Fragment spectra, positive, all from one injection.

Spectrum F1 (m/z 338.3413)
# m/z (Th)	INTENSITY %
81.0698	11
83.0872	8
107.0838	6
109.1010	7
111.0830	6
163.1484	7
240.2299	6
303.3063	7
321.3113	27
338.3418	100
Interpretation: Ion formula C22H44NO+; adduct and structure open. It comes off at 679 s.

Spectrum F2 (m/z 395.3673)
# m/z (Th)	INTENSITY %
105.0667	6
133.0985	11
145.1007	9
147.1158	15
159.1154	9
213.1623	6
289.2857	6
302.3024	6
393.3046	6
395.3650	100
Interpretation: Ion formula C29H47+; adduct and structure open. A better scan would help confirm this. It comes off at 679 s.

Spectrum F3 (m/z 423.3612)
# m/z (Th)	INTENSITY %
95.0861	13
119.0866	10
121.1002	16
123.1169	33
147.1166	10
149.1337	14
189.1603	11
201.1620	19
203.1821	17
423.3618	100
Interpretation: Ion formula C30H47O+; adduct and structure open. It comes off at 679 s.

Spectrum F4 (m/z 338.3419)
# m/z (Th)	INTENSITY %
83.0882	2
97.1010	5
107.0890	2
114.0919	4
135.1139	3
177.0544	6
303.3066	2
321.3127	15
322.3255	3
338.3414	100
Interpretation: Ion formula C22H44NO+; adduct and structure open. It comes off at 680 s.

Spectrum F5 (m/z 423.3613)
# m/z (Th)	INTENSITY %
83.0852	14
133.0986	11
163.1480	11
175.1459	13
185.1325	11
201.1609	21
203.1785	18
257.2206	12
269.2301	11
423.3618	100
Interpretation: Best ion formula, uncertain: C30H47O+. It comes off at 680 s.

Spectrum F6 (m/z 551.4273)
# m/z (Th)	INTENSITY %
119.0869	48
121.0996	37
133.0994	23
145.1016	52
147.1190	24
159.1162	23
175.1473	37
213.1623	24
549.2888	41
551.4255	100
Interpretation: Fragments with one fitting formula: 159.1162 C12H15+, 145.1016 C11H13+. It comes off at 680 s.

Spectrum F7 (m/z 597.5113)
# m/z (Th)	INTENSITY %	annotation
135.1168	7	C10H15+
153.1263	5	C10H17O+
161.1315	6	C12H17+
217.1959	14
235.2043	20	C16H27O+
253.2171	21
281.2448	7
299.2574	100	C18H35O3+
300.2605	16
597.5137	20	C36H69O6+ precursor
Interpretation: Best ion formula, uncertain: C36H69O6+. It comes off at 681 s.

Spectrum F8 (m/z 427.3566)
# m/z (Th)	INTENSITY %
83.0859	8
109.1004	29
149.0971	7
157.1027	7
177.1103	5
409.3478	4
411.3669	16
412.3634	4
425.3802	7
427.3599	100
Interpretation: Fragments with one fitting formula: 109.1004 C8H13+, 83.0859 C6H11+. It comes off at 682 s.

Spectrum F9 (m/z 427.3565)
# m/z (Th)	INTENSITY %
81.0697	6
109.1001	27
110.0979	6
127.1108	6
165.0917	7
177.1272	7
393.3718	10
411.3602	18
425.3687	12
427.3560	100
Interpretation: Best ion formula, uncertain: C29H47O2+. It comes off at 683 s.

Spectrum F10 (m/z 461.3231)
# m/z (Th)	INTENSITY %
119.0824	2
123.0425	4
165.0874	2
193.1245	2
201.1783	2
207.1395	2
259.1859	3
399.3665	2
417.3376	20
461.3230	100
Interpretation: Unassigned. It comes off at 685 s.

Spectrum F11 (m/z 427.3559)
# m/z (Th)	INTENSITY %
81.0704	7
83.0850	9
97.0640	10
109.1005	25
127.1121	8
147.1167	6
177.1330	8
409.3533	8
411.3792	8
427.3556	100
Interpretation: Best ion formula, uncertain: C29H47O2+. It comes off at 685 s.

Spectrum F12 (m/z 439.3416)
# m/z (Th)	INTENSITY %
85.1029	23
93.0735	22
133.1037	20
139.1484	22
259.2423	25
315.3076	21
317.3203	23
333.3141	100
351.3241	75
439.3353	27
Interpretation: Best ion formula, uncertain: C26H47O5+. It comes off at 686 s.

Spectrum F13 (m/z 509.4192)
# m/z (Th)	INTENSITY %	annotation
139.0769	12
263.2043	6
403.3477	7
417.3712	6	C28H49O2+
443.1811	6
445.3648	20
491.4078	100	C31H55O4+
492.4065	23
507.3079	7
507.3620	7
Interpretation: Best ion formula, uncertain: C31H57O5+. It comes off at 690 s.

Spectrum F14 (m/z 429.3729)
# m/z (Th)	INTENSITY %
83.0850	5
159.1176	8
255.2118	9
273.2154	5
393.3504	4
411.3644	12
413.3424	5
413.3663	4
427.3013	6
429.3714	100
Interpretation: Ion formula C29H49O2+; adduct and structure open. A better scan would help confirm this. It comes off at 691 s.

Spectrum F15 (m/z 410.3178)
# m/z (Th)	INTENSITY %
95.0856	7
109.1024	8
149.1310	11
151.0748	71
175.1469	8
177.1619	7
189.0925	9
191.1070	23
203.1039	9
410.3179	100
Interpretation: Ranked ion formulas (unconfirmed): C24H45NO2P+ 0.10. Fragments with one fitting formula: 95.0856 C7H11+. It comes off at 692 s.

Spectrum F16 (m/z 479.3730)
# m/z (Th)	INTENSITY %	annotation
85.1003	29	C6H13+
153.0543	91	C8H9O3+
165.0898	30	C10H13O2+
293.2061	31
321.2402	23
391.3189	28	C25H43O3+
419.3500	70	C27H47O3+
420.3580	27	C27H48O3+•
461.3593	31
479.3720	100	C29H51O5+ precursor
Interpretation: C29H51O5+; most likely C29H50O5 as [M+H]+. No structure assigned. It comes off at 693 s.

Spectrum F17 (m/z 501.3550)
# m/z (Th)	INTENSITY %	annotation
110.0345	2
111.0403	2
148.0126	30	C6H5NaO3+•
166.0247	3
203.0681	4	C10H12NaO3+
414.3082	2
415.3220	2
457.3734	1
499.3140	2
501.3535	100	C29H50NaO5+ precursor
Interpretation: C29H50NaO5+; most likely C29H50O5 as [M+Na]+. No structure assigned. Another ion of the same compound would help confirm this. It comes off at 693 s.

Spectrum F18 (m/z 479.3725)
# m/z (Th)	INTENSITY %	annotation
89.0596	34
153.0546	40	C8H9O3+
165.0908	20	C10H13O2+
293.2116	21	C18H29O3+
307.2266	15	C19H31O3+
321.2415	14	C20H33O3+
419.3528	45	C27H47O3+
461.3639	27
462.3666	14
479.3735	100	C29H51O5+ precursor
Interpretation: C29H51O5+; most likely C29H50O5 as [M+H]+. No structure assigned. It comes off at 694 s.

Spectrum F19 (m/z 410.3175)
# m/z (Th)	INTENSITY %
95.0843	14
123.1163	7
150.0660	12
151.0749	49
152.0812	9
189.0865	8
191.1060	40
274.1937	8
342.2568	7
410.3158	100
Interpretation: Ranked ion formulas (unconfirmed): C24H45NO2P+ 0.08. Fragments with one fitting formula: 123.1163 C9H15+. It comes off at 694 s.

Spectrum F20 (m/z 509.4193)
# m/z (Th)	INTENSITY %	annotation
83.0859	5	C6H11+
125.0613	6
127.0755	10	C7H11O2+
139.0747	15	C8H11O2+
417.3583	4	C24H49O5+
445.3683	11	C29H49O3+
463.3752	12
491.3475	6
491.4093	100	C31H55O4+
492.4145	27
Interpretation: C31H57O5+; most likely C31H56O5 as [M+H]+. No structure assigned. It comes off at 694 s.

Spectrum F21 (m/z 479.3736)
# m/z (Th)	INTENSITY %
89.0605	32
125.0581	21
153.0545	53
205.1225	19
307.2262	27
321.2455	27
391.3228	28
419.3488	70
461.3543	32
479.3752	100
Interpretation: Ion formula C29H51O5+; adduct and structure open. A better scan would help confirm this. It comes off at 695 s.

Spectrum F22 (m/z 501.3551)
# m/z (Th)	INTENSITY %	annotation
148.0137	22	C6H5NaO3+•
149.0160	2
166.0217	4
189.0523	4	C9H10NaO3+
417.3739	2	C28H49O2+
457.3649	2	C28H50NaO3+
498.3902	2
499.3272	3
499.3811	3
501.3559	100	C29H50NaO5+ precursor
Interpretation: C29H50NaO5+; most likely C29H50O5 as [M+Na]+. No structure assigned. Another ion of the same compound would help confirm this. It comes off at 695 s.

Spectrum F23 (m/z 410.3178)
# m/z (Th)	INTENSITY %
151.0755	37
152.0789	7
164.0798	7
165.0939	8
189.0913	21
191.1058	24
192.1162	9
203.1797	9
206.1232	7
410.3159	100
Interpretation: Ranked ion formulas (unconfirmed): C24H45NO2P+ 0.20. Fragments with one fitting formula: 151.0755 C9H11O2+. It comes off at 695 s.

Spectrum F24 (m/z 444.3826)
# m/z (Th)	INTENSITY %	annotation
150.0903	6	C9H12NO+
176.1052	3
178.0858	52	C10H12NO2+
179.0906	3
180.0992	3
187.0412	3
427.3523	3
441.3881	3
442.3766	5
444.3827	100	C29H50NO2+ precursor
Interpretation: C29H50NO2+; most likely C29H49NO2 as [M+H]+. No structure assigned. It comes off at 696 s.
Possible structures for C29H49NO2 [M+H]+ (probability): Cc1c(C)c2c(c(C)c1N=O)CCC(C)(CCCC(C)CCCC(C)CCCC(C)C)O2 (38%) | none of these (62%)

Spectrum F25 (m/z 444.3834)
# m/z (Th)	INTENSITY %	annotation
139.0807	4
145.0859	3
150.0911	11	C9H12NO+
178.0855	58	C10H12NO2+
179.0934	6	C10H13NO2+•
231.1766	3
233.2300	3
259.0866	4
404.3688	4
444.3839	100	C29H50NO2+ precursor
Interpretation: C29H50NO2+; most likely C29H49NO2 as [M+H]+. No structure assigned. Class: Prenol lipids. It comes off at 696 s.
Possible structures for C29H49NO2 [M+H]+ (probability): Cc1c(C)c2c(c(C)c1N=O)CCC(C)(CCCC(C)CCCC(C)CCCC(C)C)O2 (37%) | none of these (63%)

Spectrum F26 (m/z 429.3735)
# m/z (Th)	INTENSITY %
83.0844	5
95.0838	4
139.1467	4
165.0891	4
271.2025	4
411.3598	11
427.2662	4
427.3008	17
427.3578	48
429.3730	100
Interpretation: Ion formula C29H49O2+; adduct and structure open. A better scan would help confirm this. It comes off at 699 s.

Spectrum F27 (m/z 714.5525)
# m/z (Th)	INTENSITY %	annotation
250.2531	13	C17H32N+
262.2531	100	C18H32N+
263.2547	15
280.2640	15	C18H34NO+
306.2811	7
516.4756	20	C34H62NO2+
534.4875	36	C34H64NO3+
535.4906	16
696.5427	70	C40H74NO8+
697.5435	24
Interpretation: Tentatively the lipid HexCer 34:2;O3 (C40H75NO9, [M+H]+). It comes off at 702 s.

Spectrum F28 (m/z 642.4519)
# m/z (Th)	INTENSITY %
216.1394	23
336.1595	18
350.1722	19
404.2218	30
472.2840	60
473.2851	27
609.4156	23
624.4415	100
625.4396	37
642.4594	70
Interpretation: Neutral losses: H2O to 624.4415. It comes off at 703 s.

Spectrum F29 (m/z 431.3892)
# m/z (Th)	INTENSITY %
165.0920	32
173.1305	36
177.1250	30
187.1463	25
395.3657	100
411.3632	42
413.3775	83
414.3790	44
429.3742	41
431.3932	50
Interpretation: Neutral losses: H2O to 413.3775. It comes off at 704 s.

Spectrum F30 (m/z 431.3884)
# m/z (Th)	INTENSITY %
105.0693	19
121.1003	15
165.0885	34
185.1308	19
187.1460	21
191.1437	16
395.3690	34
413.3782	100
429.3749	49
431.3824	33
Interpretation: Best ion formula, uncertain: C29H51O2+. It comes off at 705 s.

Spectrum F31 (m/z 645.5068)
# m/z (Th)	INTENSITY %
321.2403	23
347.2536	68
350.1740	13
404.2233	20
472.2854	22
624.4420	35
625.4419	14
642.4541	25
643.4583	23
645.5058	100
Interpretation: Best ion formula, uncertain: C38H70NaO6+. It comes off at 706 s.

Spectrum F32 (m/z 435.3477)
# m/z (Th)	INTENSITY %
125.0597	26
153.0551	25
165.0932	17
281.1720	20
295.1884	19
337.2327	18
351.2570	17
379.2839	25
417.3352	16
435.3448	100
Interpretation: Ion formula C27H47O4+; adduct and structure open. A better scan would help confirm this. It comes off at 707 s.

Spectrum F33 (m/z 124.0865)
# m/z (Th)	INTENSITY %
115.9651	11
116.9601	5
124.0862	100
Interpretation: Ion formula C6H10N3+; adduct and structure open. A better scan would help confirm this. It comes off at 708 s.

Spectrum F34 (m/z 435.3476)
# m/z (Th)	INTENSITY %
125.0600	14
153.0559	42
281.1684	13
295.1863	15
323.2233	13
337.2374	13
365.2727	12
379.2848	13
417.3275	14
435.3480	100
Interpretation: Ion formula C27H47O4+; adduct and structure open. A better scan would help confirm this. It comes off at 708 s.

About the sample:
Organism: Mus musculus
Instrument: maXis
Preparation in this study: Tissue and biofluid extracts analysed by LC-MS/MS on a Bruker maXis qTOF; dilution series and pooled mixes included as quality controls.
Material: feces
Treatment: poly I:C, Streptococcus
Project: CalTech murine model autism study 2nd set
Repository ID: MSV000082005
